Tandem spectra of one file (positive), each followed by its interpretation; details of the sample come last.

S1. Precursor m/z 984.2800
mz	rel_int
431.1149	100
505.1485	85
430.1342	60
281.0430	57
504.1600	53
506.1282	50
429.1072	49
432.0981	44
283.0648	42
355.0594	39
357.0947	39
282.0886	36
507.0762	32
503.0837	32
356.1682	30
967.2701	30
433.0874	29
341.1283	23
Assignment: Likely siloxane background ion. This scan alone may not settle the call. Eluted at 24.5 min.

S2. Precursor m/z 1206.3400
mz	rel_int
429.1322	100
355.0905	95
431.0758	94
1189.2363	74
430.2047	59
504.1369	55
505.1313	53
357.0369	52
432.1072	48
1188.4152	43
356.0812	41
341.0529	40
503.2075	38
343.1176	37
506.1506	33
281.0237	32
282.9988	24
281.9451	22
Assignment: Likely siloxane background ion. This scan alone may not settle the call. Eluted at 25.9 min.

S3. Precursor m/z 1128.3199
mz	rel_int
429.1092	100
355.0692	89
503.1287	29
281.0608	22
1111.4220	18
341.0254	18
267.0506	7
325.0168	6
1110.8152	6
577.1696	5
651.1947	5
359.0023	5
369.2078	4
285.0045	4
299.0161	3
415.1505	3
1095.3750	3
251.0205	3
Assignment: Likely siloxane background ion. This scan alone may not settle the call. Eluted at 25.5 min.

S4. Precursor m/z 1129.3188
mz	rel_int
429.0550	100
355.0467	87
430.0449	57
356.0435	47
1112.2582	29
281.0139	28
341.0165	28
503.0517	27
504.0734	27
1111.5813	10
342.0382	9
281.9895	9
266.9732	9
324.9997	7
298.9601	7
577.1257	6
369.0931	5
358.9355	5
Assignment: Likely siloxane background ion. This scan alone may not settle the call. Eluted at 25.3 min.

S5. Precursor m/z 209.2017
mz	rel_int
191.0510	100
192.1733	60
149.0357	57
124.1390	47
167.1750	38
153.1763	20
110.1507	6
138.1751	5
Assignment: Ion formula probably C13H25N2+. This scan alone may not settle the call. Eluted at 27.7 min.

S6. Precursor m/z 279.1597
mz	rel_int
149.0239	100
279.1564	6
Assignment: Ion C16H23O4+, likely [M+H]+ of C16H22O4; structure open. Class: Benzene and substituted derivatives. Eluted at 27.8 min.
Peak formulas, by exact mass: 279.1564 = C16H23O4+ precursor; 149.0239 = C8H5O3+
Possible structures for C16H22O4 [M+H]+ (probability): Octyl hydrogen phthalate, CCCCCCCCOC(=O)c1ccccc1C(=O)O: 0.25; Diisobutyl phthalate, CC(C)COC(=O)c1ccccc1C(=O)OCC(C)C: 0.06; Dibutyl phthalate, CCCCOC(=O)c1ccccc1C(=O)OCCCC: 0.05; other: 0.64

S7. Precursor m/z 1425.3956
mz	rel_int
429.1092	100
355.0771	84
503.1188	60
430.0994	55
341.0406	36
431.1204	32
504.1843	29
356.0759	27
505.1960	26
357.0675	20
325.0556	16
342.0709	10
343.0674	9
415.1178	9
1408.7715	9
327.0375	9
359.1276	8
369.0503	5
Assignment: Likely siloxane background ion. This scan alone may not settle the call. Eluted at 26.6 min.

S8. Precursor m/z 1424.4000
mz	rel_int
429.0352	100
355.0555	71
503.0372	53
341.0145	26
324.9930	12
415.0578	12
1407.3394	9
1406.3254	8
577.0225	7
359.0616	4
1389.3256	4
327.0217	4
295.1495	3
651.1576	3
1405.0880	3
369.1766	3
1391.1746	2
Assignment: Likely siloxane background ion. This scan alone may not settle the call. Eluted at 26.7 min.

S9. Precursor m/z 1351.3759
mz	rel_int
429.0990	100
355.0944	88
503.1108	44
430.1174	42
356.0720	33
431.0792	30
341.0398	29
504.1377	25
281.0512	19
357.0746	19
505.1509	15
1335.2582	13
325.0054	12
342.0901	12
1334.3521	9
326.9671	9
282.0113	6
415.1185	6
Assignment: Likely siloxane background ion. This scan alone may not settle the call. Eluted at 26.3 min.

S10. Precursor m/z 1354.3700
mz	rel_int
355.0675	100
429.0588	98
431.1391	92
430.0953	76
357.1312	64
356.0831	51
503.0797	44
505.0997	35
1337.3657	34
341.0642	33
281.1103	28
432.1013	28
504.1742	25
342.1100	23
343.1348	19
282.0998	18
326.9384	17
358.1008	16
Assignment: Likely siloxane background ion. This scan alone may not settle the call. Eluted at 26.3 min.

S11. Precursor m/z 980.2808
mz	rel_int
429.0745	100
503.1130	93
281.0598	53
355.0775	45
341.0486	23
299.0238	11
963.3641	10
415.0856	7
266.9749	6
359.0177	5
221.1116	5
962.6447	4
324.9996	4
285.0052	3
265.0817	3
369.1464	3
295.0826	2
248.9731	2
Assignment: Likely siloxane background ion. This scan alone may not settle the call. Eluted at 24.7 min.

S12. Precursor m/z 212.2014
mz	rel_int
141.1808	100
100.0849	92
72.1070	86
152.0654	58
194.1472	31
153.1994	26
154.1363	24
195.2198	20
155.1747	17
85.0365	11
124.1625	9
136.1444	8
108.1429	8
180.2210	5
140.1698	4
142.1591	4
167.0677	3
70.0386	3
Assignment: Ion formula probably C13H26NO+. Eluted at 27.7 min.

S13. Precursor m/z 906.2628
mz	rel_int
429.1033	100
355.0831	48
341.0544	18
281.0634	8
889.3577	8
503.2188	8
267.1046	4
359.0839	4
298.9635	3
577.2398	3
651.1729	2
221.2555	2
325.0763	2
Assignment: Likely siloxane background ion. This scan alone may not settle the call. Eluted at 24.1 min.

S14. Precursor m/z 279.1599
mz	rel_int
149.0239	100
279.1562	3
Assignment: Ion C16H23O4+, likely [M+H]+ of C16H22O4; structure open. Class: Benzene and substituted derivatives. Eluted at 26.6 min.
Peak formulas, by exact mass: 279.1562 = C16H23O4+ precursor; 149.0239 = C8H5O3+
Possible structures for C16H22O4 [M+H]+ (probability): Octyl hydrogen phthalate, CCCCCCCCOC(=O)c1ccccc1C(=O)O: 0.25; Diisobutyl phthalate, CC(C)COC(=O)c1ccccc1C(=O)OCC(C)C: 0.06; Dibutyl phthalate, CCCCOC(=O)c1ccccc1C(=O)OCCCC: 0.06; other: 0.63

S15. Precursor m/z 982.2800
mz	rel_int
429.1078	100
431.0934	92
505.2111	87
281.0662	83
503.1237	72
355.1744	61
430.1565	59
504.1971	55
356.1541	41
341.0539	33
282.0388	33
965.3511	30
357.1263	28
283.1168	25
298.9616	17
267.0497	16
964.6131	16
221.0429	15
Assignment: Likely siloxane background ion. This scan alone may not settle the call. Eluted at 24.7 min.

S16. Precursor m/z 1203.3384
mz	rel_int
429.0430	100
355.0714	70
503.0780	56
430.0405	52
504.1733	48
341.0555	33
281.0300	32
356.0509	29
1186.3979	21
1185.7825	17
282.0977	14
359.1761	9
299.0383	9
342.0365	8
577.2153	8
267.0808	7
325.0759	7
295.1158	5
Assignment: Likely siloxane background ion. This scan alone may not settle the call. Eluted at 25.8 min.

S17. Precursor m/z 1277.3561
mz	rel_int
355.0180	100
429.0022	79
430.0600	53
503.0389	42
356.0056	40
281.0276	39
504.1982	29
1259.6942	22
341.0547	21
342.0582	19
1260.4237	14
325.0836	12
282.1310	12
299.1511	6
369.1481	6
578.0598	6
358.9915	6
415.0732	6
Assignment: Likely siloxane background ion. This scan alone may not settle the call. Eluted at 26.2 min.

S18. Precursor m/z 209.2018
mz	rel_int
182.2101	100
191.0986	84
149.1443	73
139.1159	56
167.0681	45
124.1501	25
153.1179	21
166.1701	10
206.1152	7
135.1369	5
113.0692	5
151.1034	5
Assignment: Composition C13H25N2+; not identified further. This scan alone may not settle the call. Eluted at 26.1 min.

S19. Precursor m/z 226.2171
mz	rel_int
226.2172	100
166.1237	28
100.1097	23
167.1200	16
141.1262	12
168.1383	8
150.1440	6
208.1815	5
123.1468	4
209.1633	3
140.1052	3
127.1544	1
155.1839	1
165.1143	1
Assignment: Ion formula probably C14H28NO+. This scan alone may not settle the call. Eluted at 27.8 min.

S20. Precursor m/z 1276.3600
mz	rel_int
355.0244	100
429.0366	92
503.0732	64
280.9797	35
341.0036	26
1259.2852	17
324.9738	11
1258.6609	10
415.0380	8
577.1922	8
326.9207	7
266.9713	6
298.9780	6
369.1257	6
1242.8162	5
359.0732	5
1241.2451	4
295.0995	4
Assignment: Likely siloxane background ion. This scan alone may not settle the call. Eluted at 26.2 min.

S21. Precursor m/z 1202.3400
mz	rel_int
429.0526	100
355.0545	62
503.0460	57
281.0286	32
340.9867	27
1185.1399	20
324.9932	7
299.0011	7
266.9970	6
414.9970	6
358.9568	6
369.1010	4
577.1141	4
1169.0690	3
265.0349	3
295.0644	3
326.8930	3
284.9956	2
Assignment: Likely siloxane background ion. This scan alone may not settle the call. Eluted at 25.7 min.

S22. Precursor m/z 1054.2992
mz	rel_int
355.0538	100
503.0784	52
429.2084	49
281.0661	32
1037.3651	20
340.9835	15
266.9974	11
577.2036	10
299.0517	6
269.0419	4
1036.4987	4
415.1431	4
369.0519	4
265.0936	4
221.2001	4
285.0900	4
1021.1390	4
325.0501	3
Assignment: Likely siloxane background ion. This scan alone may not settle the call. Eluted at 25.1 min.

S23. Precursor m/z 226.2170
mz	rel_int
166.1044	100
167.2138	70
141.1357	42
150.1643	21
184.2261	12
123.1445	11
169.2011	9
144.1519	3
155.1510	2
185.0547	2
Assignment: Ion formula probably C14H28NO+. This scan alone may not settle the call. Eluted at 26.5 min.

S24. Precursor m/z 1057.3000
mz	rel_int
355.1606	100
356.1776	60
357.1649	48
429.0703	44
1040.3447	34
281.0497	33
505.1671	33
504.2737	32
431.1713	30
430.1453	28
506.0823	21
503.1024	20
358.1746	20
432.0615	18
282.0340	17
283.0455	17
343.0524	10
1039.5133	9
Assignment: Likely siloxane background ion. This scan alone may not settle the call. Eluted at 25.1 min.

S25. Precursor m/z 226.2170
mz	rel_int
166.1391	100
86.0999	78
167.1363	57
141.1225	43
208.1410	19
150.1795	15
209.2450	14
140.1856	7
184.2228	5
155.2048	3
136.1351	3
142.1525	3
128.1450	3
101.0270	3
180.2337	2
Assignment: Ion formula probably C14H28NO+. This scan alone may not settle the call. Eluted at 27.0 min.

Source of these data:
Instrument: LTQ Velos ETD
Run type: blank
Method: LC-MS/MS lipidomics, positive mode
Study: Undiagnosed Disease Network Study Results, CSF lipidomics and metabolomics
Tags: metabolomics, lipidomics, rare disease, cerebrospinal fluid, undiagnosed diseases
